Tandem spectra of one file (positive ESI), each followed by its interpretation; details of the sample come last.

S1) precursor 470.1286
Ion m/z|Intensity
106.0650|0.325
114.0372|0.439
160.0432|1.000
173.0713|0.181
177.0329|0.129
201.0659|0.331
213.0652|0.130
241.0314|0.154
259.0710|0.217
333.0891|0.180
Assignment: Likely calcium adduct ion: CaC15H27N4O9Na+. Estimated probability 0.53. RT 2.0 min.

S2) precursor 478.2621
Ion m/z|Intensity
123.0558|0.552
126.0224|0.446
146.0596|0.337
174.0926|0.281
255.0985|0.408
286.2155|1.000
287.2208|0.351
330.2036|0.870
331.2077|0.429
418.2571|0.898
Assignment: Ion formula C26H40NO5S+; adduct and structure open. This scan alone may not settle the call. RT 2.5 min.

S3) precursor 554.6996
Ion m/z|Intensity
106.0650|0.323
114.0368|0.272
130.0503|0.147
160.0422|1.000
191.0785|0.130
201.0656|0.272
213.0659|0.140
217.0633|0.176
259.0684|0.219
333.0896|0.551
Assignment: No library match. No formula scored well. Low-mass fragments fit 130.0503 C5H8NO3+, 106.0650 C7H8N+. RT 2.5 min.

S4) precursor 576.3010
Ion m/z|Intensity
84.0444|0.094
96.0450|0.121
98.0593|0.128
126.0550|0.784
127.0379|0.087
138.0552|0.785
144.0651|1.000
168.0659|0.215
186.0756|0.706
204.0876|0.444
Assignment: Ion formula probably C27H46NO12+. Estimated probability 0.75. RT 2.5 min.

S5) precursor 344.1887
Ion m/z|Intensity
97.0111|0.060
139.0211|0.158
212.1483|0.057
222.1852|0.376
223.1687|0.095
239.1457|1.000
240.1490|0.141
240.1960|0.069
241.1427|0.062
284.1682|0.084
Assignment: Ion formula probably C17H30NO4S+. Estimated probability 0.57. RT 2.6 min.

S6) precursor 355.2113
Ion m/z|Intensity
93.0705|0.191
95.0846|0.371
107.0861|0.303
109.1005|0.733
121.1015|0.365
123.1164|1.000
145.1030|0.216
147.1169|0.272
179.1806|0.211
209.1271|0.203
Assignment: Ion C19H31O6+, likely [M+H]+ of C19H30O6; structure open. Estimated probability 0.80. RT 2.6 min.

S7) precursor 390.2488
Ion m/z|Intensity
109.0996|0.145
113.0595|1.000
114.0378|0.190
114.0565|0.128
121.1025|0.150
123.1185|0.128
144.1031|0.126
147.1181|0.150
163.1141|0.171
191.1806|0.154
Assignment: Ion formula probably C19H36NO7+. This scan alone may not settle the call. RT 2.7 min.

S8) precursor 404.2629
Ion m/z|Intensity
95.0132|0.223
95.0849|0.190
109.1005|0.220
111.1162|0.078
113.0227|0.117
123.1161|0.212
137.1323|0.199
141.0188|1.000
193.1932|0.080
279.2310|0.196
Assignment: Ion C20H38NO7+, likely [M+NH4]+ of C20H34O7; structure open. This scan alone may not settle the call. Estimated probability 0.71. RT 2.9 min.
Possible structures for C20H34O7 [M+NH4]+ (probability): CCCCCCCCCCCCCC(=O)OCC(O)C1OC(=O)C(O)=C1O: 9%; CCCCCCCCCCCCCC(=O)OCC(O)C1OC(=O)C(O)C1=O: 4%; CCCCCCCCCCCCOC1=C(O)C(C(O)COC(C)=O)OC1=O: 4%; something else: 83%

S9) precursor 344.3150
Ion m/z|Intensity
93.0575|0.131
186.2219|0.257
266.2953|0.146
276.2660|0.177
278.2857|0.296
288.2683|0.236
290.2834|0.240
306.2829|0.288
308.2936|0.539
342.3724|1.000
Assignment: Ion formula probably C20H42NO3+. RT 3.4 min.

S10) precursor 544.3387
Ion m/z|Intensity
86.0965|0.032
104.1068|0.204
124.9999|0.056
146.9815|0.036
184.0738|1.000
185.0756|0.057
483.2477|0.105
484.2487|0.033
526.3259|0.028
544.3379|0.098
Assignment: Probably LPC 20:4, C28H50NO7P, as [M+H]+. Estimated probability 0.88. RT 3.4 min.

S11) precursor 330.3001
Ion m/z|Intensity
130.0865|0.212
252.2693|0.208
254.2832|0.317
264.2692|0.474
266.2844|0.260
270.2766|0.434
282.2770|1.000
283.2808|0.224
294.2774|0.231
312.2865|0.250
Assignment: Ion formula probably C19H40NO3+. This scan alone may not settle the call. RT 3.7 min.

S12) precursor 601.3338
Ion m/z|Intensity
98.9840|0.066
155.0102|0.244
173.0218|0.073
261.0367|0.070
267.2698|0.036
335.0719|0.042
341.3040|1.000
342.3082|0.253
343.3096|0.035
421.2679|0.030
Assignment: Probably LPI 18:0, C27H53O12P, as [M+H]+. Estimated probability 0.77. RT 3.8 min.

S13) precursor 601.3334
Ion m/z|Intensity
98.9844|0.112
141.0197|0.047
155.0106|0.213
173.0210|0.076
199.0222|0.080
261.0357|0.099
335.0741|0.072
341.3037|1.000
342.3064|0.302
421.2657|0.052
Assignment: Probably LPI 18:0, C27H53O12P, as [M+H]+. Estimated probability 0.75. RT 3.8 min.

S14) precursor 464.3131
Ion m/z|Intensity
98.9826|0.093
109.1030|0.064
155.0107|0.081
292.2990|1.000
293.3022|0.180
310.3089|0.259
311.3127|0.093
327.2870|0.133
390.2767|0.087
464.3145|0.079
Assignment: A weak lead: LPE O-18:2, C23H46NO6P, [M+H]+. This scan alone may not settle the call. Estimated probability 0.57. RT 3.9 min.

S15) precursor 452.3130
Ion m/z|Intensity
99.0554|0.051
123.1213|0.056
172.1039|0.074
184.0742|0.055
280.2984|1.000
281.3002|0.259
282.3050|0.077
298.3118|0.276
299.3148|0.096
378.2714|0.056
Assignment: Ion formula C22H47NO6P+; adduct and structure open. RT 4.0 min.

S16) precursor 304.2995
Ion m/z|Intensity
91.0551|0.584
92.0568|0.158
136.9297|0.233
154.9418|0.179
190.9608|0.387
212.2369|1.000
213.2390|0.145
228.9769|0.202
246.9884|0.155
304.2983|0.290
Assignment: Ion formula C21H38N+; adduct and structure open. Some main peaks are unassigned, so the spectrum may be mixed. RT 4.0 min.

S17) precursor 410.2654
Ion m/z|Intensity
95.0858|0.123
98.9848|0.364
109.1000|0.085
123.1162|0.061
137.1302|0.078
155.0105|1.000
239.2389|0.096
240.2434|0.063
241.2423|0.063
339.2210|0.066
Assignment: Ion formula probably C19H41NO6P+. This scan alone may not settle the call. Estimated probability 0.77. RT 4.0 min.

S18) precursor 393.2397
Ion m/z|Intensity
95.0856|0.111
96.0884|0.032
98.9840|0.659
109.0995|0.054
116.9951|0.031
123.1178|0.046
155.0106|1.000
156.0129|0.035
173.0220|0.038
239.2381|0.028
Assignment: Ion formula C19H38O6P+; adduct and structure open. Estimated probability 0.93. RT 4.1 min.

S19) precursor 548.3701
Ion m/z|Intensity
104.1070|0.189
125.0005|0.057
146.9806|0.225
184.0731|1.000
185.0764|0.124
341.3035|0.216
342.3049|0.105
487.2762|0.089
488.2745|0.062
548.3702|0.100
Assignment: Probably LPC 20:2, C28H54NO7P, as [M+H]+. Estimated probability 0.76. RT 4.1 min.

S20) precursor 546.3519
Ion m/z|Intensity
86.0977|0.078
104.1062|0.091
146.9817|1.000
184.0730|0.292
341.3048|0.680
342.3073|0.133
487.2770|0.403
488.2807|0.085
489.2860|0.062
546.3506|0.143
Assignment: Fragments: 487.2770 C23H45NaO7P+, 341.3048 C21H41O3+, 146.9817 C2H5NaO4P+. Probably LPC 18:0, C26H54NO7P, as [M+Na]+. Estimated probability 0.75. RT 4.1 min.

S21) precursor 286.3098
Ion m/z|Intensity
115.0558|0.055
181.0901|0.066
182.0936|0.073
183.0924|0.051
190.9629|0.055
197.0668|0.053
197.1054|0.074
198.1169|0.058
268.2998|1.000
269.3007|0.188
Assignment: A weak lead: SPB 18:0;O, C18H39NO, [M+H]+. This scan alone may not settle the call. Estimated probability 0.65. RT 4.2 min.

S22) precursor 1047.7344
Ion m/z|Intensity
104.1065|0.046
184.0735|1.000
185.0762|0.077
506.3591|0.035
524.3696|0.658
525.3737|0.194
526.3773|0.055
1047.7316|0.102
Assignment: Ion formula probably C52H109N2O14P2+. Likely class: Glycerophospholipids. Estimated probability 0.80. RT 4.2 min.

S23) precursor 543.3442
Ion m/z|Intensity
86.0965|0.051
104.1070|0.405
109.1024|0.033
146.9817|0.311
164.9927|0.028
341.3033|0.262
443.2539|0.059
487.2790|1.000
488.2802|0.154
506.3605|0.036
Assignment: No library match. No formula scored well. Low-mass fragments fit 104.1070 C5H14NO+, 86.0965 C5H12N+. RT 4.4 min.

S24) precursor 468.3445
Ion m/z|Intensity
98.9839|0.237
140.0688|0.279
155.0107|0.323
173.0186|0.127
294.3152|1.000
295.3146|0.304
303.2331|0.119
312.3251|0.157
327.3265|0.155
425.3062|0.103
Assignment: Probably LPE O-18:0, C23H50NO6P, as [M+H]+. Estimated probability 0.78. RT 4.4 min.

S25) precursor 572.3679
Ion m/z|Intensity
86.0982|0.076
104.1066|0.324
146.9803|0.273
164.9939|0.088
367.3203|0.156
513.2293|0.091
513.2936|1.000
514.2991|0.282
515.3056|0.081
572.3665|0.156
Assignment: A weak lead: LPC 20:1, C28H56NO7P, [M+Na]+. This scan alone may not settle the call. Estimated probability 0.57. RT 4.4 min.

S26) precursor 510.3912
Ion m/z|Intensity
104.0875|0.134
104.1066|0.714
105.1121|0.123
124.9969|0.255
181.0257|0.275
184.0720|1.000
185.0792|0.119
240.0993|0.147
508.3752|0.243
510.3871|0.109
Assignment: Ion C26H57NO6P+, likely [M+H]+ of C26H56NO6P; structure open. RT 4.6 min.

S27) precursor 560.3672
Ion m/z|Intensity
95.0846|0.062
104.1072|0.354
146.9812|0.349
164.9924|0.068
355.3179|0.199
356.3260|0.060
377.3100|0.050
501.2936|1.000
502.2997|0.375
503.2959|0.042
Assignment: A weak lead: LPC 19:0, C27H56NO7P, [M+Na]+. Estimated probability 0.55. RT 4.6 min.

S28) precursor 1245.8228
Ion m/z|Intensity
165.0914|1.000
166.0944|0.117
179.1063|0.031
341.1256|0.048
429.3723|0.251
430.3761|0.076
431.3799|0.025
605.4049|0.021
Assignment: Ion formula probably C70H117O18+. Likely class: Prenol lipids. Estimated probability 0.77. RT 4.7 min.

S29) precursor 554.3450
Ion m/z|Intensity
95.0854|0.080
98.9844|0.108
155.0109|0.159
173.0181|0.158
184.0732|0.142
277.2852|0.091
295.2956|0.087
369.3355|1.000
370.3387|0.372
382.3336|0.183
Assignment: A weak lead: LPS 20:0, C26H52NO9P, [M+H]+. This scan alone may not settle the call. Estimated probability 0.51. RT 4.7 min.

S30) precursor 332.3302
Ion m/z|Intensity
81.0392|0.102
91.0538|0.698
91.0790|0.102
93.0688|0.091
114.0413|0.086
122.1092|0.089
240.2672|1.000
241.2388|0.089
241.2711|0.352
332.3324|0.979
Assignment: Ion formula C23H42N+; adduct and structure open. This scan alone may not settle the call. RT 4.8 min.

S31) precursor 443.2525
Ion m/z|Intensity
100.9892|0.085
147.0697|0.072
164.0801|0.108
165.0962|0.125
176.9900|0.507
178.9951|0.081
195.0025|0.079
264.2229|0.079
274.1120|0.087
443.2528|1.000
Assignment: Ion formula probably C21H41NaO6P+. This scan alone may not settle the call. RT 4.9 min.

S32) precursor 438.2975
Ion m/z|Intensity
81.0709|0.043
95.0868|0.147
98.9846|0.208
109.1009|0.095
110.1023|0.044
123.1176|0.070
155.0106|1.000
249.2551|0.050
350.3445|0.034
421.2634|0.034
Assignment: Main product ions: 155.0106 C3H8O5P+, 123.1176 C9H15+, 109.1009 C8H13+, 98.9846 H4O4P+. Ion formula probably C21H45NO6P+. Estimated probability 0.80. RT 4.9 min.

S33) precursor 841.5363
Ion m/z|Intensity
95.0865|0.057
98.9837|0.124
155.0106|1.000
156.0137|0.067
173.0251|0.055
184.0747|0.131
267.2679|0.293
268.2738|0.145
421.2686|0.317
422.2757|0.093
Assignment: Ion formula probably C42H83O12P2+. Another ion of the same compound would help confirm this. Estimated probability 0.68. RT 4.9 min.

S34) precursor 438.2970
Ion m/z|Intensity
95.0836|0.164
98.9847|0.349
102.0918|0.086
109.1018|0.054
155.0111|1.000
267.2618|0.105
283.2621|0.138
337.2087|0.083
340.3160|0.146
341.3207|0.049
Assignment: Ion formula C21H45NO6P+; adduct and structure open. This scan alone may not settle the call. Estimated probability 0.93. RT 5.1 min.

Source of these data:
Species: Mus musculus
Instrument: impact
Run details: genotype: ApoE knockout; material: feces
Project: ApoE-Knockout Mice Hypoxia Antibiotics
Keywords: Fecal, Mouse, Hypoxia
